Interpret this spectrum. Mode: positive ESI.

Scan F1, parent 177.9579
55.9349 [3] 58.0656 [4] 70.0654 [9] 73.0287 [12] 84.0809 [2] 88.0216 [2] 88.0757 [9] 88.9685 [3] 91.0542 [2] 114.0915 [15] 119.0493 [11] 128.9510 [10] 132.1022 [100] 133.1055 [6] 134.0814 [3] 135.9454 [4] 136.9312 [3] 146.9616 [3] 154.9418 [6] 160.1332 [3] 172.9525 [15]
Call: Unassigned. Observed at 42 s.

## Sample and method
Mass spectrometer: Q Exactive
Study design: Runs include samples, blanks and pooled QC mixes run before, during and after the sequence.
Title: Laboratory UC Berkeley Metabolomics
MassIVE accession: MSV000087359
